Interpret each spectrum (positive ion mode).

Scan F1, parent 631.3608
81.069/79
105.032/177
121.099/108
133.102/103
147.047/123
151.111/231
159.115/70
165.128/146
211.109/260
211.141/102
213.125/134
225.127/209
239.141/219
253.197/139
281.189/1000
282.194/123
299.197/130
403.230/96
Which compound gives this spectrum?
Fragments with one fitting formula: 165.128 C11H17O+, 81.069 C6H9+. Formula: undetermined. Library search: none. Retention time: 812 s.

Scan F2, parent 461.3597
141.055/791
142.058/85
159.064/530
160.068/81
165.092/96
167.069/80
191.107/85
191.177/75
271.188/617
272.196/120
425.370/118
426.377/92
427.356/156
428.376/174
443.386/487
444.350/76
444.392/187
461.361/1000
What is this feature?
Ion formula probably C29H49O4+. Retention time: 814 s.
Structure candidates for C29H48O4 [M+H]+, most likely first: Lexacalcitol, C=C1C(=CC=C2CCCC3(C)C2CCC3C(C)OCCCC(O)(CC)CC)CC(O)CC1O (23%); other (77%)
Peaks: 461.361 C29H49O4+ (precursor); 271.188 C15H27O4+; 191.107 C12H15O2+; 167.069 C9H11O3+; 159.064 C7H11O4+; 141.055 C7H9O3+

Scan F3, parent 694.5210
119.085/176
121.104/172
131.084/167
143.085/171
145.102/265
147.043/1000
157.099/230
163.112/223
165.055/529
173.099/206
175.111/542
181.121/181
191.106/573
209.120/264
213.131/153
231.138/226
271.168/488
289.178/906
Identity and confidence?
Fragments with one fitting formula: 163.112 C11H15O+, 143.085 C11H11+, 119.085 C9H11+. Formula: undetermined. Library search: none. Retention time: 814 s.

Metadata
Source given for the study: eudicotyledons
Mass spectrometer: Maxis II q-TOF
Preparation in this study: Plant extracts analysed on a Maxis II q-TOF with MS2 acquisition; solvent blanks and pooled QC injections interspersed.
Study: Various plant parts
